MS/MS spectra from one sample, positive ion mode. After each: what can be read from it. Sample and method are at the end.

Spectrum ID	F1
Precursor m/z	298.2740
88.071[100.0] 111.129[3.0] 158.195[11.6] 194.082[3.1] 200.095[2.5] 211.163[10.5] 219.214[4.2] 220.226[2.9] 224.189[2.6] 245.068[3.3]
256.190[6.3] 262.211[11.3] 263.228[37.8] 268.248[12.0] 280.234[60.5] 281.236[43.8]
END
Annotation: Best ion formula, uncertain: C18H36NO2+. tR 1177 s.

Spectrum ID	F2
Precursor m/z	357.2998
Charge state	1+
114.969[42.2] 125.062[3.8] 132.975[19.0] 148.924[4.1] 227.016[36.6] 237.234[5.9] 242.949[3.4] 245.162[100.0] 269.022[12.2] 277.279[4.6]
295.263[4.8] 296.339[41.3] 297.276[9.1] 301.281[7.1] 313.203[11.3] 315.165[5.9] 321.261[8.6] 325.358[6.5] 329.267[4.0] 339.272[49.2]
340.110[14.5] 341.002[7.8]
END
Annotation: Best ion formula, uncertain: C21H41O4+. This scan alone may not settle the call. Much of the strong signal is not assigned to this ion. tR 1178 s.

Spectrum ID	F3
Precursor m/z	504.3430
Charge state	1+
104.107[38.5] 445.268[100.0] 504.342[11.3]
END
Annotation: Tentatively the lipid LPC O-16:0 (C24H52NO6P, [M+Na]+). tR 1188 s.
Annotated peaks: 104.107: C5H14NO+; 445.268: C21H43NaO6P+ loss of C3H9N; 504.342: C24H52NNaO6P+ (precursor)

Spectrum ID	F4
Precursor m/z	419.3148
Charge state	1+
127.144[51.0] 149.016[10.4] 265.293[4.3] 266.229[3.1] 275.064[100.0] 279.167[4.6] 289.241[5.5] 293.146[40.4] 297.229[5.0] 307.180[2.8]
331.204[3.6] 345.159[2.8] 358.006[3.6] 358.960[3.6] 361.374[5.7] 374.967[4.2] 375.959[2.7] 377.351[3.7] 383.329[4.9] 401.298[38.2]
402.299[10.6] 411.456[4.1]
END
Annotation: Best ion formula, uncertain: C26H43O4+. This scan alone may not settle the call. Much of the strong signal is not assigned to this ion. tR 1193 s.

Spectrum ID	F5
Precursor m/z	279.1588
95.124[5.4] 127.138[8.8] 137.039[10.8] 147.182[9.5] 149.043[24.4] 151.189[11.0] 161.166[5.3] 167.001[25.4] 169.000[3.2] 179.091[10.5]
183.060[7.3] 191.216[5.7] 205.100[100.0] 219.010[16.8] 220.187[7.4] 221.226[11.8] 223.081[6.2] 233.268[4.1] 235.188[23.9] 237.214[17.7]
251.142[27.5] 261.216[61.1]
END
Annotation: Ion formula C16H23O4+; adduct and structure open. This scan alone may not settle the call. tR 1194 s.

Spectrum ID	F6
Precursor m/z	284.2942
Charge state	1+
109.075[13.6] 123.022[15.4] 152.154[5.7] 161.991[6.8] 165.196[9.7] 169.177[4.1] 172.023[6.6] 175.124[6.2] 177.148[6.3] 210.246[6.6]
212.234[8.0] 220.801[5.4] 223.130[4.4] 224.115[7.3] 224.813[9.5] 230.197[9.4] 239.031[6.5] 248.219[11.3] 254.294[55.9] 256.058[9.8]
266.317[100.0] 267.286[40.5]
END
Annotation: Best ion formula, uncertain: C18H38NO+. tR 1202 s.

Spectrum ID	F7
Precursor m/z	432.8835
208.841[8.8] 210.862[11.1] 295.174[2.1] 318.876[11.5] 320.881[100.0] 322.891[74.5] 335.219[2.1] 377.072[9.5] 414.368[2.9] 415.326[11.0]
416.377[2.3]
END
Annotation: Likely inorganic or metal-containing ion. This scan alone may not settle the call. tR 1205 s.

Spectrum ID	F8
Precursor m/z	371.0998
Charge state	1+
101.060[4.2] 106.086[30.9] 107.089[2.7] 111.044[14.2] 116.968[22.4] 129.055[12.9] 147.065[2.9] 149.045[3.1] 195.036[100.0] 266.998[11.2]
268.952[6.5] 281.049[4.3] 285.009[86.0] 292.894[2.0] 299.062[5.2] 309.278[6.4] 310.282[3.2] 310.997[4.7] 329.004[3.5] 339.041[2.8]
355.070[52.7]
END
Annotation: Likely siloxane background ion. tR 1210 s.

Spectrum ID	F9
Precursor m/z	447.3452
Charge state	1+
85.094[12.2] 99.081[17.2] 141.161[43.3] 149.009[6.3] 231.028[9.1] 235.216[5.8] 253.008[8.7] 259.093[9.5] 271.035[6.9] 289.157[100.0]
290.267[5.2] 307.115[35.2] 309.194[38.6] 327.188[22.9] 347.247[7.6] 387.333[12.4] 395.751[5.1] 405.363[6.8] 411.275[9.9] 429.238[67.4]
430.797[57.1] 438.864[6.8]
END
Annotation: Best ion formula, uncertain: C28H47O4+. This scan alone may not settle the call. Much of the strong signal is not assigned to this ion. tR 1212 s.

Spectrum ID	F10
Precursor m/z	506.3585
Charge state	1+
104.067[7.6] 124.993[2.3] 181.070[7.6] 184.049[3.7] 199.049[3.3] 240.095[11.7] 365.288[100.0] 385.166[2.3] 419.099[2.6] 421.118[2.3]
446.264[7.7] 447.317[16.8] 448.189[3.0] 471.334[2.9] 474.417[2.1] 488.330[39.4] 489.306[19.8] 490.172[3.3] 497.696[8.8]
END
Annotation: Best ion formula, uncertain: C26H53NO6P+. This scan alone may not settle the call. tR 1214 s.

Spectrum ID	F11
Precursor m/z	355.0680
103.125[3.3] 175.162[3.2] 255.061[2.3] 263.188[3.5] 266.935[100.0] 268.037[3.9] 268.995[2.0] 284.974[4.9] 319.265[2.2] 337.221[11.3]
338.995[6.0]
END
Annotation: Likely siloxane background ion. This scan alone may not settle the call. tR 1218 s.

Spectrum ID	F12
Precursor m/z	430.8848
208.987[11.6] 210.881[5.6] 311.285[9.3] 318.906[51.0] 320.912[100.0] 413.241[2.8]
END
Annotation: Likely inorganic or metal-containing ion. This scan alone may not settle the call. tR 1222 s.

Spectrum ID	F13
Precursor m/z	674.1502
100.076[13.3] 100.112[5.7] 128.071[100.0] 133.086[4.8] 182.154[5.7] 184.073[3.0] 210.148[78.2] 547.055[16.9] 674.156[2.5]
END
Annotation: Small ions: 128.071 C6H10NO2+, 100.112 C6H14N+, 100.076 C5H10NO+. tR 1227 s.

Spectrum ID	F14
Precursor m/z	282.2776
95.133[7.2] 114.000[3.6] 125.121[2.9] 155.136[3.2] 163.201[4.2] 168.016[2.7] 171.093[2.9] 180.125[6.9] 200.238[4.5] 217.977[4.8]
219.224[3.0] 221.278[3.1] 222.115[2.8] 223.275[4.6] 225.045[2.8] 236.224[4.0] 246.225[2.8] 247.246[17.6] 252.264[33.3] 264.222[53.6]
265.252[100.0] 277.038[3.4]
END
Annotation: Best ion formula, uncertain: C18H36NO+. This scan alone may not settle the call. tR 1229 s.

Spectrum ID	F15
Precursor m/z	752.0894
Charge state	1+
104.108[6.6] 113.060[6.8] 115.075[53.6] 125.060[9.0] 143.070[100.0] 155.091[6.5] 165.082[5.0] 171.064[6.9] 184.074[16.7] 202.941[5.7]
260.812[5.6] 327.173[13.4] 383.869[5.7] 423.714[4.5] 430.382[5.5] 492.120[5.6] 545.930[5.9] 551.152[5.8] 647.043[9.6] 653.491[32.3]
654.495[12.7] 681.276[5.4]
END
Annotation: Small ions: 125.060 C7H9O2+, 113.060 C6H9O2+, 104.108 C5H14NO+. tR 1229 s.

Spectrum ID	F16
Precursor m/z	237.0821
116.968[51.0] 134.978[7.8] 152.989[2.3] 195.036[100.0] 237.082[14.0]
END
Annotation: Probably not a sample metabolite as such: calcium adduct ion, CaC8H21O3S+. tR 1248 s.

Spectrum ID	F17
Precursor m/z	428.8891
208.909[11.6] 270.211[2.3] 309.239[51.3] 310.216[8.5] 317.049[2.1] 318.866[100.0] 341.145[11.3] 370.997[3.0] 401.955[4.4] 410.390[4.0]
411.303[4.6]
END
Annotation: Ion formula C9H16Cl6O4P+; adduct and structure open. This scan alone may not settle the call. tR 1253 s.

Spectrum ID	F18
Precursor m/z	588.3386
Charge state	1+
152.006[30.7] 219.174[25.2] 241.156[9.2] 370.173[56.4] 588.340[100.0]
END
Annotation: [M+Na]+ of C33H47N3O5, probably CC(C)(C)c1cc(Cn2c(=O)[nH]c(=O)n(Cc3cc(C(C)(C)C)c(O)c(C(C)(C)C)c3)c2=O)cc(C(C)(C)C)c1O. Likely class: Benzene and substituted derivatives. tR 1254 s.
Possible structures for C33H47N3O5 [M+Na]+ (probability): CC(C)(C)c1cc(Cn2c(=O)[nH]c(=O)n(Cc3cc(C(C)(C)C)c(O)c(C(C)(C)C)c3)c2=O)cc(C(C)(C)C)c1O 75%; other 25%
Annotated peaks: 152.006: C3H3N3NaO3+; 219.174: C15H23O+ from *Cc1cc(C(C)(C)C)c(O)c(C(C)(C)C)c1; 370.173: C18H25N3NaO4+; 588.340: C33H47N3NaO5+ (precursor)

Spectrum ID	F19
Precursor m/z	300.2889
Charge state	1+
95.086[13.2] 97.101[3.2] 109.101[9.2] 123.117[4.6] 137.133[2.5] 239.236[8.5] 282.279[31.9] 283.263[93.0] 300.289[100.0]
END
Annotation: Tentatively Palmitoylethanolamide, CCCCCCCCCCCCCCCC(=O)NCCO or a related isomer (C18H37NO2, [M+H]+). Likely class: Organonitrogen compounds. tR 1255 s.
Possible structures for C18H37NO2 [M+H]+ (probability): Palmitoylethanolamide, CCCCCCCCCCCCCCCC(=O)NCCO 67%; 2-aminoethyl hexadecanoate, CCCCCCCCCCCCCCCC(=O)OCCN 4%; other 29%
Annotated peaks: 95.086: C7H11+; 109.101: C8H13+ loss of C10H25NO2; 123.117: C9H15+ loss of C9H23NO2; 239.236: C16H31O+ loss of C2H7NO; 282.279: C18H36NO+ loss of H2O; 283.263: C18H35O2+ loss of NH3; 300.289: C18H38NO2+ (precursor)

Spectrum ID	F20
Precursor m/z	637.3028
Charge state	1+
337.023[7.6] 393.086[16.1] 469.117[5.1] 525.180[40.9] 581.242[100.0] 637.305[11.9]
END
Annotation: Tentative formulas, best first: C27H50NaO15+, score 0.65. Top candidate: [M+Na]+ of C27H50O15. Assuming C27H50NaO15+: peaks explained: 581.242 C23H42NaO15+, 525.180 C19H34NaO15+, 469.117 C15H26NaO15+, 393.086 C11H21O15+, 337.023 C7H13O15+. Losses from the precursor: C4H8 to 581.242. tR 1256 s.

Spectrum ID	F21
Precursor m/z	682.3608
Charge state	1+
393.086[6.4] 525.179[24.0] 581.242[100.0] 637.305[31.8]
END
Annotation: Tentative formulas, best first: C31H56NO15+, score 0.27; C35H56NO10S+, score 0.11. Losses from the precursor: C2H7N to 637.305. tR 1276 s.

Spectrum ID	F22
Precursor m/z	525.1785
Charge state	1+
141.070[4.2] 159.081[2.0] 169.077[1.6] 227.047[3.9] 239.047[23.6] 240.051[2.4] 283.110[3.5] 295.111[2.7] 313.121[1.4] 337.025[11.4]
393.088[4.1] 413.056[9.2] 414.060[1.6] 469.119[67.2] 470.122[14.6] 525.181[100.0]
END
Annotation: Likely formula C25H34O8P2 ([M+H]+, ion C25H35O8P2+). tR 1282 s.
Possible structures for C25H34O8P2 [M+H]+ (probability): CC(C)(C)c1ccc(OP2(=O)OCC3(CO2)COP(=O)(Oc2ccc(C(C)(C)C)cc2)OC3)cc1 (in silico) 12%; CC(C)(C)c1ccccc1OP1(=O)OCC2(CO1)COP(=O)(Oc1ccccc1C(C)(C)C)OC2 (in silico) 5%; other 83%
Annotated peaks: 141.070: C11H9+; 227.047: C10H12O4P+; 239.047: C11H12O4P+; 337.025: C11H15O8P2+ loss of C14H20; 413.056: C17H19O8P2+ loss of C8H16; 469.119: C21H27O8P2+ loss of C4H8; 525.181: C25H35O8P2+ (precursor)

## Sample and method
Species: Homo sapiens
Mass spectrometer: LTQ Orbitrap Velos
Time: 36 h
Strain: Calu-3
Extract: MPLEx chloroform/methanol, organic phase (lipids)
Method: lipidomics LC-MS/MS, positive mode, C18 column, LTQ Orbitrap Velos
Material: cultured lung cells, lipid extract
Treatment: pandemic H1N1 influenza virus (Cal04)
Data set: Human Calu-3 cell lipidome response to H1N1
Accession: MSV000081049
